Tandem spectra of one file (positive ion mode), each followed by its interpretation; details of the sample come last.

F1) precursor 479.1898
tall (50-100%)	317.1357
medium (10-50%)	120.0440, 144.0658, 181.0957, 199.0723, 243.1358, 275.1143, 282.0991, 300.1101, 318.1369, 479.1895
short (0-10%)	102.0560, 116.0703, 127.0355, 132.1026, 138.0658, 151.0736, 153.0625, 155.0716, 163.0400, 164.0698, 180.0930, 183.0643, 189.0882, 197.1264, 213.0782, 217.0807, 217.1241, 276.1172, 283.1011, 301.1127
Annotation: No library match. No formula scored well. Mass differences fit C6H10O5 to 317.1357. Low-mass fragments fit 144.0658 C6H10NO3+, 132.1026 C6H14NO2+. Eluted at 91 s.

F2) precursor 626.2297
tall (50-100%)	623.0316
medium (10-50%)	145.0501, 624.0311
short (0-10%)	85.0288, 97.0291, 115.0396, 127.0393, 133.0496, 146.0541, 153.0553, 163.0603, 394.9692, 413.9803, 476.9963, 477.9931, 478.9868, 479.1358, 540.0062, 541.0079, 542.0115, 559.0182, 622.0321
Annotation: Likely formula C25H36O17 ([M+NH4]+, ion C25H40NO17+). Some main peaks are unassigned, so the spectrum may be mixed. Eluted at 177 s.

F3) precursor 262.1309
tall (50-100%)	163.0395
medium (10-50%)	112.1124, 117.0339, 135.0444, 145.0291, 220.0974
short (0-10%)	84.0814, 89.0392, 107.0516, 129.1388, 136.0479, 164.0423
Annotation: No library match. No formula scored well. Low-mass fragments fit 129.1388 C7H17N2+, 112.1124 C7H14N+, 89.0392 C7H5+. Eluted at 169 s.

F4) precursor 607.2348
tall (50-100%)	145.0499 [C6H9O4+], 163.0606 [C6H11O5+]
medium (10-50%)	85.0293 [C4H5O2+], 97.0295 [C5H5O2+], 115.0395 [C5H7O3+], 127.0396 [C6H7O3+], 133.0508 [C5H9O4+], 259.0838 [C14H13NO4+•], 266.1022 [C13H16NO5+]
short (0-10%)	73.0311, 103.0395, 109.0290, 128.0420, 132.0641, 134.0543, 146.0564, 150.0782, 164.0631, 223.0594, 241.0715 [C11H13O6+], 260.0892, 265.1193 [C13H17N2O4+], 267.1085, 277.0915, 291.1697, 293.1133, 295.1057, 296.1096, 325.1145 [C12H21O10+], 346.1371, 364.1539, 428.1583, 445.1591, 479.1432, 506.1434, 604.3854
Annotation: Likely formula C25H35NO15 ([M+NH4]+, ion C25H39N2O15+). Class: Organooxygen compounds. Confidence 0.85. Eluted at 184 s.

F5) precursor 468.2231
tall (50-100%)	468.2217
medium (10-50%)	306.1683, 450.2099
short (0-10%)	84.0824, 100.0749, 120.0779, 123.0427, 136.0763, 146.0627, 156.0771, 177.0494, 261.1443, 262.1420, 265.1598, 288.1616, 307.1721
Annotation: Best ion formula, uncertain: C23H34NO9+. This scan alone may not settle the call. Eluted at 60 s.

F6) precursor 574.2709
tall (50-100%)	133.0497 [C5H9O4+], 145.0503 [C6H9O4+]
medium (10-50%)	85.0296 [C4H5O2+], 115.0397 [C5H7O3+], 127.0403 [C6H7O3+], 129.1010, 163.0609 [C6H11O5+], 223.0600 [C11H11O5+], 241.0720 [C11H13O6+], 259.0785, 572.2783
short (0-10%)	73.0309, 86.0969, 91.0383, 97.0286 [C5H5O2+], 120.0844, 136.0770, 137.0598 [C8H9O2+], 143.1193, 157.0941, 184.0747, 185.1599, 186.1284 [C13H16N+], 187.0721, 201.1199, 213.1318, 220.0999, 295.1031 [C11H19O9+], 298.1037, 323.1944, 325.1127 [C12H21O10+], 327.1231, 377.1385, 409.1046, 413.1179, 571.2718
Annotation: Likely formula C23H40O15 ([M+NH4]+, ion C23H44NO15+). Confidence 0.82. Eluted at 203 s.
Candidates for C23H40O15 [M+NH4]+, with the chance of each: CCC=CCCOC1OC(CO)C(O)C(OC2OC(CO)C(O)C(O)C2O)C1OC1OCC(O)C(O)C1O (0.10); CCC=CCCOC1OC(COC2OCC(O)C(O)C2O)C(O)C(O)C1OC1OC(CO)C(O)C(O)C1O (0.07); other (0.83)

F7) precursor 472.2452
tall (50-100%)	163.0397 [C9H7O3+], 220.0976 [C12H14NO3+], 310.2138 [C16H28N3O3+], 472.2443 [C25H34N3O6+ (precursor)]
medium (10-50%)	221.1006, 236.1288 [C13H18NO3+], 293.1864 [C16H25N2O3+]
short (0-10%)	112.1128, 123.0448, 135.0442, 145.0291, 164.0429, 165.0540, 207.0668, 222.1113, 294.1900, 308.1978, 311.2139 [C20H27N2O+], 454.2364, 455.2183, 469.1320, 470.1339
Annotation: Tentatively O=C(C=Cc1ccc(O)c(O)c1)NCCCNCCCCNC(=O)CCc1ccc(O)c(O)c1 (C25H33N3O6, [M+H]+). Class: Phenols. Confidence 0.64. Eluted at 200 s.
Candidates for C25H33N3O6 [M+H]+, with the chance of each: O=C(C=Cc1ccc(O)c(O)c1)NCCCNCCCCNC(=O)CCc1ccc(O)c(O)c1 (0.64); other (0.36)

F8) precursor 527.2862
tall (50-100%)	220.0975 [C12H14NO3+], 291.1701 [C16H23N2O3+]
medium (10-50%)	129.1393 [C7H17N2+], 163.0392 [C9H7O3+], 221.1015, 292.1736, 527.2874 [C28H39N4O6+ (precursor)]
short (0-10%)	112.1126 [C7H14N+], 164.0420, 222.1108, 293.1840 [C11H25N4O5+]
Annotation: Tentatively O=C(C=Cc1ccc(O)c(O)c1)NCCCNCCCCNCCCNC(=O)C=Cc1ccc(O)c(O)c1 or a related isomer (C28H38N4O6, [M+H]+). Class: Cinnamic acids and derivatives. Confidence 0.53. Eluted at 106 s.
Candidates for C28H38N4O6 [M+H]+, with the chance of each: O=C(C=Cc1ccc(O)c(O)c1)NCCCNCCCCNCCCNC(=O)C=Cc1ccc(O)c(O)c1 (0.38); NCCCNCCCCN(CCCNC(=O)C=Cc1ccc(O)c(O)c1)C(=O)C=Cc1ccc(O)c(O)c1 (0.04); NCCCN(CCCCN(CCCN)C(=O)C=Cc1ccc(O)c(O)c1)C(=O)C=Cc1ccc(O)c(O)c1 (0.04); other (0.54)

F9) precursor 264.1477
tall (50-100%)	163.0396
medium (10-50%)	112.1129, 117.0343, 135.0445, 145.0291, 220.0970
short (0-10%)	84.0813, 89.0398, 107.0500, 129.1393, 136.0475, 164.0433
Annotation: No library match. No formula scored well. Low-mass fragments fit 129.1393 C7H17N2+, 112.1129 C7H14N+, 89.0398 C7H5+. Eluted at 167 s.

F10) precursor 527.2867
tall (50-100%)	220.0972 [C12H14NO3+], 291.1704 [C16H23N2O3+]
medium (10-50%)	129.1392 [C7H17N2+], 163.0393 [C9H7O3+], 221.1006, 292.1741, 527.2872 [C28H39N4O6+ (precursor)]
short (0-10%)	112.1124 [C7H14N+], 155.1181, 164.0422, 222.1093, 293.1823
Annotation: Tentatively O=C(C=Cc1ccc(O)c(O)c1)NCCCNCCCCNCCCNC(=O)C=Cc1ccc(O)c(O)c1 or a related isomer (C28H38N4O6, [M+H]+). Class: Cinnamic acids and derivatives. Confidence 0.53. Eluted at 165 s.
Candidates for C28H38N4O6 [M+H]+, with the chance of each: O=C(C=Cc1ccc(O)c(O)c1)NCCCNCCCCNCCCNC(=O)C=Cc1ccc(O)c(O)c1 (0.38); NCCCNCCCCN(CCCNC(=O)C=Cc1ccc(O)c(O)c1)C(=O)C=Cc1ccc(O)c(O)c1 (0.04); NCCCN(CCCCN(CCCN)C(=O)C=Cc1ccc(O)c(O)c1)C(=O)C=Cc1ccc(O)c(O)c1 (0.04); other (0.54)

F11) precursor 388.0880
tall (50-100%)	163.0396 [C9H7O3+]
medium (10-50%)	135.0450 [C8H7O2+], 164.0434, 188.0713 [C11H10NO2+]
short (0-10%)	86.0965, 117.0345, 136.0482, 144.0828, 145.0279, 146.0616 [C9H8NO+], 188.0404, 189.0730, 205.0988
Annotation: Likely formula C15H17NO11 ([M+H]+, ion C15H18NO11+). Confidence 0.73. Eluted at 58 s.
Candidates, with the chance of each: O=C(C=Cc1ccc(O)c(O)c1)OC(C(=O)O)C(O)C(O)C(O)C(=O)NO as [M+H]+ (in silico) (0.07); 2-O-Caffeoylhydroxycitric acid, O=C(O)CC(O)(C(=O)O)C(OC(=O)C=Cc1ccc(O)c(O)c1)C(=O)O as [M+NH4]+ (0.05); other (0.88)

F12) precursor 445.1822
tall (50-100%)	145.0502 [C6H9O4+], 163.0397 [C9H7O3+]
medium (10-50%)	73.0283 [C3H5O2+], 85.0293 [C4H5O2+], 97.0304, 109.0305, 115.0399 [C5H7O3+], 127.0399 [C6H7O3+], 129.1412, 133.0494 [C5H9O4+], 135.0411 [C3H7N2O4+], 136.0766 [C8H10NO+], 158.0612 [C10H8NO+], 164.0426, 177.0566, 195.0672, 220.0970 [C12H14NO3+], 266.1039 [C13H16NO5+], 291.1691, 365.2557
short (0-10%)	86.0982, 117.0361, 120.0805 [C8H10N+], 129.1038, 146.0475, 147.0760 [C5H11N2O3+], 150.0758 [C5H12NO4+], 157.1337 [C8H17N2O+], 178.0576, 185.1275, 200.1417, 217.1257, 235.1316, 241.0721 [C11H13O6+], 292.1741, 366.2615
Annotation: Likely formula C19H25NO10 ([M+NH4]+, ion C19H29N2O10+). Confidence 0.74. Eluted at 184 s.
Candidates for C19H25NO10 [M+NH4]+, with the chance of each: Vicianin, N#CC(OC1OC(COC2OCC(O)C(O)C2O)C(O)C(O)C1O)c1ccccc1 (0.39); OCC1(O)COC(OCC2OC(Oc3c[nH]c4ccccc34)C(O)C(O)C2O)C1O (0.09); N#CC(OC1OC(CO)C(O)C(O)C1OC1OCC(O)(CO)C1O)c1ccccc1 (0.04); other (0.48)

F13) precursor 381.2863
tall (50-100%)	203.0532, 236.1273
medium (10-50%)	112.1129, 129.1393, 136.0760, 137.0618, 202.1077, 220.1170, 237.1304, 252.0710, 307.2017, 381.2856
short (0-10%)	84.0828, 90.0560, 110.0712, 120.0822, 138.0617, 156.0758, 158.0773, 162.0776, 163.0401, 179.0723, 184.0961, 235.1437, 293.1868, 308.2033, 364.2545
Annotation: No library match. No formula scored well. Low-mass fragments fit 129.1393 C7H17N2+, 112.1129 C7H14N+, 110.0712 C5H8N3+, 90.0560 C3H8NO2+. Eluted at 41 s.

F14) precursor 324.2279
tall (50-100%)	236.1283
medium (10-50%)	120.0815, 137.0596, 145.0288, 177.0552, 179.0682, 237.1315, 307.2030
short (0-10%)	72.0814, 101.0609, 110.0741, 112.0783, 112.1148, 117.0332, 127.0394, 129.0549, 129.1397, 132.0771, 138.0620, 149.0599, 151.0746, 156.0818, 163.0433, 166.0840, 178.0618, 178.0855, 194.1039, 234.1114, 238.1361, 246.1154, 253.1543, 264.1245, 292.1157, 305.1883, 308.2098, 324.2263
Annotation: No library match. No formula scored well. Mass differences fit NH3 to 307.2030. Low-mass fragments fit 120.0815 C8H10N+. Eluted at 35 s.

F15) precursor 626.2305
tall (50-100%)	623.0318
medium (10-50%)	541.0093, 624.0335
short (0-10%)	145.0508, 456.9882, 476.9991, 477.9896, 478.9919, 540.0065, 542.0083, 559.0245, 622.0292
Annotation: Best ion formula, uncertain: C25H40NO17+. Some main peaks are unassigned, so the spectrum may be mixed. Eluted at 97 s.

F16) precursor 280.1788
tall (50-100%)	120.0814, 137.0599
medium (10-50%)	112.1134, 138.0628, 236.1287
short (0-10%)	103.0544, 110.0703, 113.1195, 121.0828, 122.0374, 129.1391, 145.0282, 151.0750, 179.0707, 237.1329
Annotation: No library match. No formula scored well. Low-mass fragments fit 120.0814 C8H10N+, 103.0544 C8H7+. Eluted at 208 s.

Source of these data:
Source given for the study: food metagenome
Mass spectrometer: maXis
Run details: method: C18 reverse phase, positive ESI, maXis Impact HD; extract: ethanol-water; material: food
Study: GFOP - Food - Plate1-26;28
Tags: Food, Global FoodOmics, GFOP, Beverage
